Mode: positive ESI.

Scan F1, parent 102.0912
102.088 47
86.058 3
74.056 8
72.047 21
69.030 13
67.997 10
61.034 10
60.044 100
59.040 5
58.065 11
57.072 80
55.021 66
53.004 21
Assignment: The ion is C5H12NO+. This scan alone may not settle the call. Much of the strong signal is not assigned to this ion. RT = 3.1 min

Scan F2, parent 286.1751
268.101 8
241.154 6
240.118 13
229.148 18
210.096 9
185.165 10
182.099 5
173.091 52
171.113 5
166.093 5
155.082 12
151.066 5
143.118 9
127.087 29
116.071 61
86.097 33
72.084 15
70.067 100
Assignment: The ion is C13H24N3O4+. This scan alone may not settle the call. RT = 3.1 min

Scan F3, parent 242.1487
225.120 38
199.097 11
197.129 94 C10H17N2O2+ (CH3NO lost)
186.093 10
171.064 9
170.058 9
169.131 7
154.070 6
152.107 9 C9H14NO+ (C2H6N2O2 lost)
141.104 8
141.067 13 C6H9N2O2+
129.066 14 C5H9N2O2+
127.054 5 C10H7+
113.107 6 C6H13N2+
86.096 100 C5H12N+
84.045 84 C4H6NO+
69.072 6
56.054 10
Assignment: Likely formula C11H19N3O3 ([M+H]+, ion C11H20N3O3+). Class: Carboxylic acids and derivatives. Confidence 0.86. RT = 3.1 min.
Chance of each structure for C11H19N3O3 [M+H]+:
- CC(C)CC1NC(=O)C(CCC(N)=O)NC1=O, p=57%
- not listed, p=43%

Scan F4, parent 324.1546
278.106 5
260.091 5 C14H14NO4+ (CH8N2O lost)
235.110 14 C15H13N3+•
221.127 20
207.113 15 C11H15N2O2+
207.086 6
181.096 7
177.087 17 C6H13N2O4+
165.069 7
162.090 25 C10H12NO+
159.074 5
136.042 8
120.082 100 C8H10N+
104.055 4
103.053 21
77.040 9
70.068 6
60.046 9
Assignment: Likely formula C15H21N3O5 ([M+H]+, ion C15H22N3O5+). Confidence 0.82. RT = 3.0 min.
Chance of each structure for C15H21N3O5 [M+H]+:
- Phe-Ser-Ala, CC(NC(=O)C(CO)NC(=O)C(N)Cc1ccccc1)C(=O)O, p=18%
- Ser-Phe-Ala, CC(NC(=O)C(Cc1ccccc1)NC(=O)C(N)CO)C(=O)O, p=13%
- Ala-Ser-Phe, CC(N)C(=O)NC(CO)C(=O)NC(Cc1ccccc1)C(=O)O, p=4%
- Phe-Ala-Ser, CC(NC(=O)C(N)Cc1ccccc1)C(=O)NC(CO)C(=O)O, p=4%
- not listed, p=61%

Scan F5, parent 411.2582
213.124 100 C10H17N2O3+
199.146 3
171.149 8 C9H19N2O+
116.072 12 C5H10NO2+
72.083 10
70.068 26
Assignment: Likely CC(C)C(N)C(=O)NC(C(=O)N1CCCC1C(=O)N1CCCC1C(=O)O)C(C)C or a close isomer (C20H34N4O5, [M+H]+). Class: Polypeptides. Confidence 0.76. RT = 3.1 min.
Chance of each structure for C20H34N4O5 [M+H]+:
- CC(C)C(N)C(=O)NC(C(=O)N1CCCC1C(=O)N1CCCC1C(=O)O)C(C)C, p=76%
- not listed, p=24%

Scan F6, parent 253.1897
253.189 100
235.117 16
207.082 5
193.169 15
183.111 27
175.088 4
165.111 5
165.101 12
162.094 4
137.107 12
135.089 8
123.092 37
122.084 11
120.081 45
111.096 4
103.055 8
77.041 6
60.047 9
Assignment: Losses from the precursor: C2H4O2 to 193.169. Low-mass fragments fit 137.107 C8H13N2+, 120.081 C8H10N+. Often a marker: 120.081 (phenylalanine immonium); isomers are possible. RT = 3.1 min

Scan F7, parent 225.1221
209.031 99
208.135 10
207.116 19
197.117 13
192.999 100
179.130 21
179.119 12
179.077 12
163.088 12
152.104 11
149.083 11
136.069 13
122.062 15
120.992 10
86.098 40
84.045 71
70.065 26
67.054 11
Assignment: Losses from the precursor: CH2O2 to 179.119. Low-mass fragments fit 84.045 C4H6NO+, 70.065 C4H8N+, 67.054 C5H7+. Often a marker: 84.045 (glutamate or glutamine fragment), 70.065 (proline immonium); isomers are possible. RT = 3.1 min

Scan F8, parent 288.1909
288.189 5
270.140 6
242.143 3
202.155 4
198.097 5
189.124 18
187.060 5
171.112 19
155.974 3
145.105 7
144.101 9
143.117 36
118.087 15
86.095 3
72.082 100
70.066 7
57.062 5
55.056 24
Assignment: Tentative composition C13H26N3O4+. This ion alone may not settle the call. Much of the strong signal is not assigned to this ion. RT = 3.0 min

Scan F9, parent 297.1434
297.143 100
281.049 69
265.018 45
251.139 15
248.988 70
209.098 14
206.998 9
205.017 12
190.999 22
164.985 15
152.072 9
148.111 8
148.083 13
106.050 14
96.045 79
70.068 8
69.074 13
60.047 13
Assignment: Tentative composition C14H21N2O5+. This scan alone may not settle the call. Much of the strong signal is not assigned to this ion. RT = 3.0 min

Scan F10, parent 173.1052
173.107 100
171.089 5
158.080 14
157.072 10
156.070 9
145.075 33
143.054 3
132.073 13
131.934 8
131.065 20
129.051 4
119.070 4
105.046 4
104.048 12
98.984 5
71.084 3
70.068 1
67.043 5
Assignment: Losses from the precursor: C2H4 to 145.075. Low-mass fragments fit 145.075 C9H9N2+, 119.070 C5H11O3+. RT = 2.9 min

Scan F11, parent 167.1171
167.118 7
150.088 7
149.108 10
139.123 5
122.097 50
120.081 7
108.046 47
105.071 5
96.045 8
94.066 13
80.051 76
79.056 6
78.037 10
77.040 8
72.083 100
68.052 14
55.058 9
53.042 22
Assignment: Tentative composition C9H15N2O+. This ion alone may not settle the call. Much of the strong signal is not assigned to this ion. RT = 3.0 min

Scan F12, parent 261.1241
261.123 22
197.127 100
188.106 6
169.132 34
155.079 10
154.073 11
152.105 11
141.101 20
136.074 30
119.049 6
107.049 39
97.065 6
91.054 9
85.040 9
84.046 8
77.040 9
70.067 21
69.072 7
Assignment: Tentative composition C14H17N2O3+. This scan alone may not settle the call. RT = 3.2 min

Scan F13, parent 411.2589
213.123 100 C10H17N2O3+
199.145 2
171.149 7 C9H19N2O+
116.071 11 C5H10NO2+
72.083 10
70.067 28
Assignment: Likely CC(C)C(N)C(=O)NC(C(=O)N1CCCC1C(=O)N1CCCC1C(=O)O)C(C)C or a close isomer (C20H34N4O5, [M+H]+). Confidence 0.76. RT = 3.1 min.
Chance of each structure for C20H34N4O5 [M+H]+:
- CC(C)C(N)C(=O)NC(C(=O)N1CCCC1C(=O)N1CCCC1C(=O)O)C(C)C, p=76%
- not listed, p=24%

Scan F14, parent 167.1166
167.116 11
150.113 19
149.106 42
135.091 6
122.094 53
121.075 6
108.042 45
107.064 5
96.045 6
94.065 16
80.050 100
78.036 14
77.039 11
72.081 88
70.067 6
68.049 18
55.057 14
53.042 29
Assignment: Losses from the precursor: H2O to 149.106. Low-mass fragments fit 150.113 C6H16NO3+, 94.065 C6H8N+, 77.039 C6H5+, 72.081 C4H10N+, 68.049 C4H6N+. RT = 2.9 min

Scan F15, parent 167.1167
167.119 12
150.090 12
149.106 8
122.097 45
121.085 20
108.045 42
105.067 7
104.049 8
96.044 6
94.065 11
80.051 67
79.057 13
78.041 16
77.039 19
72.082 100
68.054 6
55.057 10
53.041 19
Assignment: Losses from the precursor: NH3 to 150.090, CH3NO to 122.097, C3H9N to 108.045. Low-mass fragments fit 122.097 C8H12N+, 108.045 C6H6NO+, 94.065 C6H8N+, 77.039 C6H5+. RT = 3.0 min

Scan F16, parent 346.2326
328.231 4
328.154 3
328.140 4
300.118 3
243.129 2
233.150 12 C10H21N2O4+
233.117 5
227.178 14
215.143 6 C15H19O+
212.059 2
199.182 58 C11H23N2O+
187.106 3
130.066 2
120.064 3
86.098 100 C5H12N+
72.083 3
70.066 2
69.071 9
Assignment: Likely formula C16H31N3O5 ([M+H]+, ion C16H32N3O5+). Class: Polypeptides. This scan alone may not settle the call. Confidence 0.93. RT = 3.1 min

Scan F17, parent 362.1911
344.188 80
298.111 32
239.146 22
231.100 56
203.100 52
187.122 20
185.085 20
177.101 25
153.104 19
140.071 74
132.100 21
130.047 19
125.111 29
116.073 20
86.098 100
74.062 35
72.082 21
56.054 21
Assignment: Tentative composition C15H28N3O7+. The call may need more than this one scan. RT = 3.0 min

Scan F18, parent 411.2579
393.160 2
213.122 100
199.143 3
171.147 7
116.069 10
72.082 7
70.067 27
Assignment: Tentative composition C20H35N4O5+. The call may need more than this one scan. RT = 3.1 min

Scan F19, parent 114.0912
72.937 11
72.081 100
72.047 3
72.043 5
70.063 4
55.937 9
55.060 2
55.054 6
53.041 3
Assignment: Losses from the precursor: C2H2O to 72.081. Low-mass fragments fit 72.081 C4H10N+, 55.054 C4H7+. Ranked ion formulas (unconfirmed): C6H12NO+ (score 0.19, explains 41%). RT = 3.1 min

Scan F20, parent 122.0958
122.095 79 precursor
107.070 6
105.069 20 C8H9+ (NH3 lost)
103.055 9
94.063 31
93.059 3
92.052 8
80.050 100 C5H6N+ (C3H6 lost)
79.054 25 C6H7+ (C2H5N lost)
78.033 10 C5H4N+ (C3H8 lost)
77.040 31 C6H5+ (C2H7N lost)
67.054 11 C5H7+ (C3H5N lost)
65.039 12 C5H5+ (C3H7N lost)
56.967 2
56.053 4
53.042 23
51.026 17
50.016 4
Assignment: Likely formula C8H11N ([M+H]+, ion C8H12N+). This scan alone may not settle the call. Confidence 0.78. RT = 3.0 min

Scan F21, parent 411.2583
393.167 3
213.123 100 C10H17N2O3+
199.142 3
171.150 7 C9H19N2O+
116.070 10 C5H10NO2+
72.082 7
70.067 29
Assignment: Likely CC(C)C(N)C(=O)NC(C(=O)N1CCCC1C(=O)N1CCCC1C(=O)O)C(C)C or a close isomer (C20H34N4O5, [M+H]+). Class: Polypeptides. Confidence 0.76. RT = 3.1 min.
Chance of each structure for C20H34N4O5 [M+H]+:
- CC(C)C(N)C(=O)NC(C(=O)N1CCCC1C(=O)N1CCCC1C(=O)O)C(C)C, p=76%
- not listed, p=24%

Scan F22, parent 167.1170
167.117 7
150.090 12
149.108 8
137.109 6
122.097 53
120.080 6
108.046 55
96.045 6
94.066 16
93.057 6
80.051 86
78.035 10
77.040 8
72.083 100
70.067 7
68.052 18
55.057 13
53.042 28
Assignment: Tentative composition C9H15N2O+. This ion alone may not settle the call. RT = 3.0 min

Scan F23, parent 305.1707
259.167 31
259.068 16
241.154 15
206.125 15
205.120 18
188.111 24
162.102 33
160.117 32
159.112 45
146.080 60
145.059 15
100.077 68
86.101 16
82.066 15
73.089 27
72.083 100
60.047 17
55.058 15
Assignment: Losses from the precursor: CH2O2 to 259.167. Low-mass fragments fit 146.080 C6H12NO3+. RT = 3.1 min

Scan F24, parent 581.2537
581.252 38 precursor
466.192 68 C20H28N5O8+
438.198 15 C19H28N5O7+
373.164 7
355.159 15
337.152 100
258.110 58
241.079 27 C5H13N4O7+
240.099 14 C10H14N3O4+
227.102 17 C10H15N2O4+
209.091 24
208.108 10 C10H14N3O2+
207.099 12
191.080 13
181.098 19 C9H13N2O2+
116.071 7 C5H10NO2+
84.045 7 C4H6NO+
70.067 7
Assignment: Likely formula C25H36N6O10 ([M+H]+, ion C25H37N6O10+). Confidence 0.79. RT = 2.9 min

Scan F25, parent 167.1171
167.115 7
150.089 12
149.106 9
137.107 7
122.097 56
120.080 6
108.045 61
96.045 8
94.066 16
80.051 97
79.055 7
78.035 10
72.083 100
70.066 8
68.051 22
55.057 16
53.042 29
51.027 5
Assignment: Tentative composition C9H15N2O+. This ion alone may not settle the call. RT = 3.0 min

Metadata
Source given for the study: vinegar
Instrument: Agilent 5977B,  TripleTOF5600
Run details: material: commercial vinegar
Data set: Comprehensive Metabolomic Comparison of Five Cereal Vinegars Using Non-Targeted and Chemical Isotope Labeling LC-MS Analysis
